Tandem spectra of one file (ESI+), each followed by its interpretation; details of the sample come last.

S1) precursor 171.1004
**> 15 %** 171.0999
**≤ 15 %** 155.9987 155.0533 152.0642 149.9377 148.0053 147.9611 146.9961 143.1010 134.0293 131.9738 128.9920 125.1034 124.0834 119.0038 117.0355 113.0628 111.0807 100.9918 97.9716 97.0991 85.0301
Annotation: Neutral losses: C2H4O2 to 111.0807. RT 6.0 min.

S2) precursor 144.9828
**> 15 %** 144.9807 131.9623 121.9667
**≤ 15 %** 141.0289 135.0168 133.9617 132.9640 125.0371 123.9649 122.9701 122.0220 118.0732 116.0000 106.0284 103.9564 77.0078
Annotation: Reads as chromium adduct ion (CrC2H7NO3+). This scan alone may not settle the call. Confidence 0.84. RT 6.0 min.

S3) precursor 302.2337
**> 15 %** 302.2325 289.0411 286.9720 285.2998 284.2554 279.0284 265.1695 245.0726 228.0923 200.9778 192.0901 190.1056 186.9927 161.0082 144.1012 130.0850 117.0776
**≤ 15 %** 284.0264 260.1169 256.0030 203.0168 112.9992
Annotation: Ion formula probably C16H32NO4+. This scan alone may not settle the call. Some main peaks are unassigned, so the spectrum may be mixed. RT 6.0 min.

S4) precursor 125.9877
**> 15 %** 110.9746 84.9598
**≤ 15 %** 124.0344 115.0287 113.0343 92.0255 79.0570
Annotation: Reads as inorganic or metal-containing ion. Confidence 0.80. RT 6.0 min.

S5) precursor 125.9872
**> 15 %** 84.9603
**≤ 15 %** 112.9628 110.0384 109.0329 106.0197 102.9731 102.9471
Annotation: Reads as inorganic or metal-containing ion. This scan alone may not settle the call. Confidence 0.76. RT 6.1 min.

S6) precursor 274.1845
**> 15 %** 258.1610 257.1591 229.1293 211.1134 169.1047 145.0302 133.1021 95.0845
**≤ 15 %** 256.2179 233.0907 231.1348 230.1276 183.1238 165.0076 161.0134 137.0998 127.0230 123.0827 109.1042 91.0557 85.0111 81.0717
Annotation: Neutral losses: NH3 to 257.1591. RT 6.1 min.

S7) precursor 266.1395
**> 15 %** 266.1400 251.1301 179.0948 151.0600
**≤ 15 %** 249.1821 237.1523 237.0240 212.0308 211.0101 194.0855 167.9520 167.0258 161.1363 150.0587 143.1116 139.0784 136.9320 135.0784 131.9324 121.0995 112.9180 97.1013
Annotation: Ion formula probably C14H20NO4+. RT 6.1 min.

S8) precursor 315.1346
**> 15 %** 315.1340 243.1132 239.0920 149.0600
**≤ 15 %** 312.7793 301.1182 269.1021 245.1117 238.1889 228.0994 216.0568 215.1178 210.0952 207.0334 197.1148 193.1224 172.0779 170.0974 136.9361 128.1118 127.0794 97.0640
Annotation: Ion formula probably C17H19N2O4+. This scan alone may not settle the call. RT 6.1 min.

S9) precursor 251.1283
**> 15 %** 210.1218 209.1178 [C12H17O3+]
**≤ 15 %** 251.1301 [C14H19O4+ precursor] 230.0545 230.0153 221.0577 211.1186 209.9964 207.1427 205.1280 195.1020 [C11H15O3+] 193.1239 [C12H17O2+] 178.0374 175.0201 166.9607 155.0168 153.0554 [C8H9O3+] 139.0382 135.0843 135.0451 [C8H7O2+] 105.0707 102.0143
Annotation: Ion C14H19O4+, likely [M+H]+ of C14H18O4; structure open. Confidence 0.74. RT 6.1 min.

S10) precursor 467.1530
**> 15 %** 292.1276 291.1222 [C14H20NaO5+]
**≤ 15 %** 389.9264 379.1064 364.9663 351.0437 335.1684 320.0054 315.2080 309.0784 293.1279 273.1138 [C16H17O4+] 270.9530 267.9222 251.1297 236.1266 230.9968 229.2340 224.9475 219.0628 [C10H12NaO4+] 209.0489 163.0699
Annotation: Ion formula probably C20H28NaO11+. Confidence 0.80. RT 6.1 min.

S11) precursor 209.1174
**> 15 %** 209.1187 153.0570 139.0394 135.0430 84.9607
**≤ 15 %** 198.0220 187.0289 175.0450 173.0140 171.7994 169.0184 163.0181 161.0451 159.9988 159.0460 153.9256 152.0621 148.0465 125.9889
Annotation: Ion formula C12H17O3+; adduct and structure open. RT 6.1 min.

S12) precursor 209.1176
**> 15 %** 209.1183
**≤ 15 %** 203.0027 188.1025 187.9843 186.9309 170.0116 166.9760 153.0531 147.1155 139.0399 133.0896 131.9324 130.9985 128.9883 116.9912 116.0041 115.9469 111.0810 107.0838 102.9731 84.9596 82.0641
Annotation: Ion formula probably C12H17O3+. RT 6.1 min.

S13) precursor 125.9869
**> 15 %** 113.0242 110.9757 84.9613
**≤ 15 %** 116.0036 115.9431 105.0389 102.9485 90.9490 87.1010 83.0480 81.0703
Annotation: Reads as inorganic or metal-containing ion. This scan alone may not settle the call. Confidence 0.76. RT 6.1 min.

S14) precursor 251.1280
**> 15 %** 251.1257 209.1173 [C12H17O3+] 195.1034 [C11H15O3+] 193.1210 153.0563 [C8H9O3+]
**≤ 15 %** 247.0501 207.0159 204.0154 190.9891 188.1262 179.0722 [C10H11O3+] 175.1112 174.0156 173.9952 172.9332 159.0817 [C11H11O+] 139.0762 [C8H11O2+] 139.0387 137.0546 136.0506 135.0418 107.0879
Annotation: Ion formula probably C14H19O4+. Confidence 0.83. RT 6.1 min.
Structure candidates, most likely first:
CCCCCc1oc(CCC(=O)O)c(C(=O)O)c1C as [M+H-H2O]+: 10%
(7-methoxy-2,2-dimethyl-3,4-dihydrochromen-5-yl) acetate, COc1cc(OC(C)=O)c2c(c1)OC(C)(C)CC2 as [M+H]+: 7%
Trichorin B, COc1ccc(C=C(C)C)c(OC(C)=O)c1OC as [M+H]+: 6%
not listed: 77%

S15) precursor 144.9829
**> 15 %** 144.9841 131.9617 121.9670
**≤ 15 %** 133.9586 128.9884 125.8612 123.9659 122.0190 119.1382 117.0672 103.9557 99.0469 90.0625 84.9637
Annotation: Reads as inorganic or metal-containing ion. Confidence 0.80. RT 6.1 min.

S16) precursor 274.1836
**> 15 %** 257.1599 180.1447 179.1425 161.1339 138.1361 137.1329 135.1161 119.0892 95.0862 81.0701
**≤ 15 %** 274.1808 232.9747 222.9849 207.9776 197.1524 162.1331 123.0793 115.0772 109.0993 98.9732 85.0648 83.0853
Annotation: Low-mass fragments fit 137.1329 C10H17+, 95.0862 C7H11+, 83.0853 C6H11+, 81.0701 C6H9+. RT 6.1 min.

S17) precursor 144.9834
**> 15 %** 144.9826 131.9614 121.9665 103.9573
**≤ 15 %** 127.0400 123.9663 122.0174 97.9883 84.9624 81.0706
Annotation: Reads as chromium adduct ion (CrC2H7NO3+). Confidence 0.86. RT 6.2 min.

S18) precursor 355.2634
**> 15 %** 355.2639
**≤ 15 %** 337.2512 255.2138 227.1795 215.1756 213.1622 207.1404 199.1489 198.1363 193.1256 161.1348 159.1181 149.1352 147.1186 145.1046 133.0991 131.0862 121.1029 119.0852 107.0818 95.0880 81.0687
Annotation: Ion formula C24H35O2+; adduct and structure open. May be an in-source fragment. RT 6.2 min.

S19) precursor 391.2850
**> 15 %** 373.2733 356.2676 355.2634 [C24H35O2+] 337.2518 159.1170 [C12H15+]
**≤ 15 %** 374.2775 343.2620 255.2103 245.1566 241.1970 [C18H25+] 213.1622 199.1507 193.1268 185.1351 175.1495 [C13H19+] 161.1339 [C12H17+] 157.1029 [C12H13+] 149.1337 [C11H17+] 147.1189 145.1014 [C11H13+] 135.1175 [C10H15+] 133.1012 [C10H13+]
Annotation: Ion formula C24H39O4+; adduct and structure open. This scan alone may not settle the call. Confidence 0.97. RT 6.2 min.
Structure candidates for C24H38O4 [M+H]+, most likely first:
3a,7k-chenodeoxy-cholic-acid, CC(CCC(=O)O)C1CCC2C3C(=O)CC4CC(O)CCC4(C)C3CCC12C: 9%
12-Ketolithocholic acid, CC(CCC(=O)O)C1CCC2C3CCC4CC(O)CCC4(C)C3CC(=O)C12C: 6%
3beta-Hydroxy-11-oxo-5beta-cholan-24-oic Acid, CC(CCC(=O)O)C1CCC2C3CCC4CC(O)CCC4(C)C3C(=O)CC12C: 6%
not listed: 79%

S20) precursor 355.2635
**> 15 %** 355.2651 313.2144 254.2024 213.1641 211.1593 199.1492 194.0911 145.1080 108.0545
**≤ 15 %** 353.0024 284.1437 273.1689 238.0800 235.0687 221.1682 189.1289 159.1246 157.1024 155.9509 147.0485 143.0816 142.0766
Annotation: Ion formula probably C24H35O2+. May be an in-source fragment. Some main peaks are unassigned, so the spectrum may be mixed. RT 6.2 min.

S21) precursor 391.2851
**> 15 %** 374.2789 373.2766 [C24H37O3+] 356.2678 355.2650 [C24H35O2+] 337.2509 159.1163
**≤ 15 %** 345.2788 339.0008 255.2091 221.1538 [C14H21O2+] 214.1676 213.1705 201.1647 [C15H21+] 199.1508 185.1386 174.1426 173.1350 171.1225 161.1332 [C12H17+] 145.1045 119.0846 117.0664
Annotation: Ion formula C24H39O4+; adduct and structure open. This scan alone may not settle the call. Confidence 0.94. RT 6.2 min.
Structure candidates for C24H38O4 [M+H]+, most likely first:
3a,7k-chenodeoxy-cholic-acid, CC(CCC(=O)O)C1CCC2C3C(=O)CC4CC(O)CCC4(C)C3CCC12C: 8%
12-Ketolithocholic acid, CC(CCC(=O)O)C1CCC2C3CCC4CC(O)CCC4(C)C3CC(=O)C12C: 5%
3beta-Hydroxy-11-oxo-5beta-cholan-24-oic Acid, CC(CCC(=O)O)C1CCC2C3CCC4CC(O)CCC4(C)C3C(=O)CC12C: 5%
not listed: 82%

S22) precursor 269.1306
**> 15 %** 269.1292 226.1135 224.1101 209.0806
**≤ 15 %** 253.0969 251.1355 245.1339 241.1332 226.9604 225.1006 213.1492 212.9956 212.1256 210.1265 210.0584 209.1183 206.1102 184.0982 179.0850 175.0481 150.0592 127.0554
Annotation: Neutral losses: CH3NO to 224.1101, C3H9N to 210.0584. Low-mass fragments fit 127.0554 C10H7+. RT 6.2 min.

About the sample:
Organism: Mus musculus
Mass spectrometer: maXis 4G
Preparation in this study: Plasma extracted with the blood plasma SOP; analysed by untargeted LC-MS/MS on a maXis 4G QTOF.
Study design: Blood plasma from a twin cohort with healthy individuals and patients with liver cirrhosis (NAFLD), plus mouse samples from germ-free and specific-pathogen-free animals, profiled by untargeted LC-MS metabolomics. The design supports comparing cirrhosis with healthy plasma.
Group: specific-pathogen-free mouse
Dataset: Nobel twin study blood plasma
Keywords: blood, serum, twins, NAFLD, Cirrhosis
